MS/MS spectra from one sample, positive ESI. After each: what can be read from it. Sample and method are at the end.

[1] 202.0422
48.012:6 101.953:20 104.049:28[C7H6N+ (C3H2N2S lost)] 131.060:100[C8H7N2+ (C2HNS lost)] 131.979:27 132.059:19 175.000:22 175.035:69 176.040:29 202.042:91[C10H8N3S+ precursor]
-> Tentatively Thiabendazole, c1ccc2[nH]c(-c3cscn3)nc2c1 (C10H7N3S, [M+H]+). Confidence 0.69. Observed at 2.2 min.
Possible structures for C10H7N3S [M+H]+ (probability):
  Thiabendazole, c1ccc2[nH]c(-c3cscn3)nc2c1, p=0.69
  something else, p=0.31

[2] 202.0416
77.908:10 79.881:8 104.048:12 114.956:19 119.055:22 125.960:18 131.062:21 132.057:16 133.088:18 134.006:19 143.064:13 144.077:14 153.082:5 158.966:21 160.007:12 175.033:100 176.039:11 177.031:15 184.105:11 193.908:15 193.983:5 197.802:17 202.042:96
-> Likely Thiabendazole, c1ccc2[nH]c(-c3cscn3)nc2c1 (C10H7N3S, [M+H]+). Observed at 2.3 min.

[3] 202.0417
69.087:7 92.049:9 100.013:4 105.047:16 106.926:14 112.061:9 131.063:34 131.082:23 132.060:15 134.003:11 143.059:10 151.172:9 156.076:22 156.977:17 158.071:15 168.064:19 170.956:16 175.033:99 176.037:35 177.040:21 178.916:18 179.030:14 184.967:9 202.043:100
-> Likely Thiabendazole, c1ccc2[nH]c(-c3cscn3)nc2c1 (C10H7N3S, [M+H]+). Some main peaks are unassigned, so the spectrum may be mixed. Observed at 2.3 min.

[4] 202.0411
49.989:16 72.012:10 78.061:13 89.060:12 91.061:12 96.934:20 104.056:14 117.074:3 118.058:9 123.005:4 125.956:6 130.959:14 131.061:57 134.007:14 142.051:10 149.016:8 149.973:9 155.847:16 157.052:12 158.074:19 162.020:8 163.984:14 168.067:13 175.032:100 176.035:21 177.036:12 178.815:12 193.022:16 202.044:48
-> Tentatively Thiabendazole, c1ccc2[nH]c(-c3cscn3)nc2c1 (C10H7N3S, [M+H]+). Observed at 2.6 min.

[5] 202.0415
58.991:8 69.991:11 72.927:6 88.966:6 92.051:7[C6H6N+ (C4H2N2S lost)] 102.027:6 104.049:13[C7H6N+ (C3H2N2S lost)] 119.031:6 120.956:8 121.949:6 129.041:6 130.979:7 131.061:79[C8H7N2+ (C2HNS lost)] 132.063:26 134.005:11[C7H4NS+ (C3H4N2 lost)] 136.073:7 142.053:8 143.063:8 144.055:7[C8H6N3+ (C2H2S lost)] 147.180:8 152.956:6 157.059:7 158.073:8 158.968:6 160.019:7 163.968:7 165.908:8 169.070:6 170.072:6[C10H8N3+ (S lost)] 175.031:100[C9H7N2S+ (HCN lost)] 176.033:27 177.034:7 197.150:8 202.042:55[C10H8N3S+ precursor]
-> Tentatively Thiabendazole, c1ccc2[nH]c(-c3cscn3)nc2c1 (C10H7N3S, [M+H]+). Confidence 0.61. Observed at 2.6 min.
Possible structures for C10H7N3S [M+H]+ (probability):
  Thiabendazole, c1ccc2[nH]c(-c3cscn3)nc2c1, p=0.61
  something else, p=0.39

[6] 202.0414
73.919:6 75.940:5 80.089:5 85.940:7 90.034:5[C6H4N+ (C4H4N2S lost)] 96.939:6 102.037:7 104.955:6 107.000:5 108.867:4 114.958:4 116.061:4 117.063:4 119.061:6 129.044:6[C8H5N2+ (C2H3NS lost)] 130.947:6 131.060:44[C8H7N2+ (C2HNS lost)] 132.062:11 133.042:5 134.008:5 142.052:6 143.061:7[C9H7N2+ (CHNS lost)] 144.060:7 147.050:5 148.029:6 151.003:6 157.061:5 158.070:5[C9H8N3+ (CS lost)] 165.916:6 174.947:5 175.032:100[C9H7N2S+ (HCN lost)] 176.037:12 177.028:8 202.044:69[C10H8N3S+ precursor]
-> Tentatively Thiabendazole, c1ccc2[nH]c(-c3cscn3)nc2c1 (C10H7N3S, [M+H]+). Confidence 0.61. Observed at 2.7 min.
Possible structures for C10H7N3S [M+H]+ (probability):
  Thiabendazole, c1ccc2[nH]c(-c3cscn3)nc2c1, p=0.61
  something else, p=0.39

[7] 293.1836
79.973:9 95.058:8 113.989:13 117.958:8 122.953:10 124.848:11 135.021:8 135.045:11[C8H7O2+ (C8H18N2O lost)] 135.939:7 136.053:21 144.074:10 151.036:8 152.039:10 153.089:8[C9H13O2+ (C7H12N2O lost)] 154.100:8 154.961:9 156.081:7[C11H10N+ (C5H15NO3 lost)] 160.130:9 164.040:10 165.059:11 166.062:100 167.069:23[C9H11O3+ (C7H14N2 lost)] 172.079:7 175.111:10[C12H15O+ (C4H10N2O2 lost)] 177.102:12[C10H13N2O+ (C6H12O2 lost)] 181.086:26[C10H13O3+ (C6H12N2 lost)] 181.114:13 182.090:10 183.047:10 183.093:7 188.114:9 208.088:11 218.911:13 219.064:9 240.131:7 257.081:11
-> Ion C16H25N2O3+, likely [M+H]+ of C16H24N2O3; structure open. Confidence 0.84. Observed at 2.8 min.
Possible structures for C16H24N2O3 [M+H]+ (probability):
  C=CN1CCN(Cc2ccc(OC)c(OC)c2OC)CC1 (in silico), p=0.11
  COc1ccc(CN2CC3CNCC3C2)c(OC)c1OC, p=0.07
  something else, p=0.82

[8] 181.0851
64.952:6 77.960:6 78.087:5 82.968:6 87.914:7 88.021:5 91.053:5[C7H7+ (C3H6O3 lost)] 92.024:7 93.059:7 105.035:29[C7H5O+ (C3H8O2 lost)] 106.043:8 106.059:5 107.050:6[C7H7O+ (C3H6O2 lost)] 108.059:6 114.917:5 121.030:53[C7H5O2+ (C3H8O lost)] 122.033:5 123.045:18[C7H7O2+ (C3H6O lost)] 123.075:5 133.063:5[C9H9O+ (CH4O2 lost)] 135.044:100[C8H7O2+ (C2H6O lost)] 135.070:5 136.050:20 137.057:8 138.069:5 149.020:13 150.035:11 151.039:45[C8H7O3+ (C2H6 lost)] 152.044:8 165.054:33[C9H9O3+ (CH4 lost)] 166.063:36 167.064:13
-> Best ion formula, uncertain: C10H13O3+. Confidence 0.80. Observed at 3.2 min.

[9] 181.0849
89.041:9 90.895:10 91.053:14[C7H7+ (C3H6O3 lost)] 91.095:10 93.037:8 94.042:10 101.949:8 105.032:25[C7H5O+ (C3H8O2 lost)] 106.043:8 107.049:9[C7H7O+ (C3H6O2 lost)] 108.060:11 110.037:10 121.029:29[C7H5O2+ (C3H8O lost)] 122.038:11 123.041:16 123.082:8[C8H11O+ (C2H2O2 lost)] 129.841:9 130.970:7 131.046:7 134.036:8 135.045:100[C8H7O2+ (C2H6O lost)] 135.084:8 136.053:15 149.021:16 151.041:47 165.054:49[C9H9O3+ (CH4 lost)] 166.064:27
-> Best ion formula, uncertain: C10H13O3+. Confidence 0.80. Observed at 3.2 min.

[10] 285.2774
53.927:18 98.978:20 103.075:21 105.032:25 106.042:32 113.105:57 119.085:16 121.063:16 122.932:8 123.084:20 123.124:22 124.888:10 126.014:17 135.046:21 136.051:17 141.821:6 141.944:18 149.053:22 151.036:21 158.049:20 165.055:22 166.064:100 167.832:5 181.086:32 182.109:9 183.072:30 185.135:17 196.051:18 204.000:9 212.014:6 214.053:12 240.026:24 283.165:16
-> Best ion formula, uncertain: C18H37O2+. This scan alone may not settle the call. Some main peaks are unassigned, so the spectrum may be mixed. Observed at 3.3 min.

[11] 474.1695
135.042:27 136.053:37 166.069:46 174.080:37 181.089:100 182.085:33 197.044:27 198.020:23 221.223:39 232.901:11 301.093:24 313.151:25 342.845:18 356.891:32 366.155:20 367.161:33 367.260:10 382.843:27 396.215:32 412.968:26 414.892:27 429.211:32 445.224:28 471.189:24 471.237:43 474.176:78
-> Best ion formula, uncertain: C28H28NO4S+. This scan alone may not settle the call. Observed at 3.9 min.

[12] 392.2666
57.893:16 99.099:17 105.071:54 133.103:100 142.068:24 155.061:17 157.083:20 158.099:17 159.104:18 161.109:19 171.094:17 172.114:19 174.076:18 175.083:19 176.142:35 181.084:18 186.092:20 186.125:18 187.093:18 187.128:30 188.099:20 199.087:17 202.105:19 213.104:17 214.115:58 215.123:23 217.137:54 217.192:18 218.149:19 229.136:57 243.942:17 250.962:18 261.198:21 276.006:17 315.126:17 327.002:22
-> Best ion formula, uncertain: C25H34N3O+. Some main peaks are unassigned, so the spectrum may be mixed. Observed at 4.2 min.

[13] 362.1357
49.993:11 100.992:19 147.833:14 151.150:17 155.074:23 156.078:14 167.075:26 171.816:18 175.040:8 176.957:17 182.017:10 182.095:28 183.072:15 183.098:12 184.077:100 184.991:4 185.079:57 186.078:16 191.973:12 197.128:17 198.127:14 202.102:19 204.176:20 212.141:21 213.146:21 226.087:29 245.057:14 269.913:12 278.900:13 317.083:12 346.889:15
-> Tentatively CC(=O)Oc1ccc(C(c2ccc(OC(C)=O)cc2)c2ccccn2)cc1 (C22H19NO4, [M+H]+). Observed at 4.3 min.

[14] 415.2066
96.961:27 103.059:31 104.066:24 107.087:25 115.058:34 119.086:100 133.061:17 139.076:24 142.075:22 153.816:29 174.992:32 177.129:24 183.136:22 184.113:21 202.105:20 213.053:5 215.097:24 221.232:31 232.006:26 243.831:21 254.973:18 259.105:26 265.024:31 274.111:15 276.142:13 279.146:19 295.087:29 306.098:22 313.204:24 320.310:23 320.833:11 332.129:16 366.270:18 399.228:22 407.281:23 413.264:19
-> Best ion formula, uncertain: C22H32NaO6+. This scan alone may not settle the call. Some main peaks are unassigned, so the spectrum may be mixed. Observed at 5.2 min.

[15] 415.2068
91.051:10 103.052:15 104.061:6 105.067:9 107.087:9[C8H11+] 107.955:6 112.055:6 115.056:13 117.063:6 117.078:8 119.087:100[C9H11+] 120.090:36 133.070:7 134.066:19 135.080:12[C9H11O+] 135.128:8 137.102:7 140.148:7 142.080:8 166.052:8 174.059:9 186.929:6 202.904:8 212.150:9 215.100:10 241.023:6 241.150:6 251.060:6 283.074:8 331.089:7 371.246:7
-> Ion C22H32NaO6+, likely [M+Na]+ of C22H32O6; structure open. Confidence 0.74. Observed at 5.2 min.

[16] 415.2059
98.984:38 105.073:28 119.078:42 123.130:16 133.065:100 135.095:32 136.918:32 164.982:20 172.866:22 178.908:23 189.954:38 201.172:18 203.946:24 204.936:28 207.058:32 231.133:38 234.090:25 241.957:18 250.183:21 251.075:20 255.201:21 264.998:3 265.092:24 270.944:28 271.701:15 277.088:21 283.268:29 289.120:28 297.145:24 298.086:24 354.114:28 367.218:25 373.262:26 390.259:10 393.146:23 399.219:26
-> Best ion formula, uncertain: C26H27N2O3+. This scan alone may not settle the call. Some main peaks are unassigned, so the spectrum may be mixed. Observed at 5.7 min.

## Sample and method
Acquired on: maXis
Extract: methanol
Dose: 10 µM
Run type: standard
Data set: NIH Pharmacologically Active Library
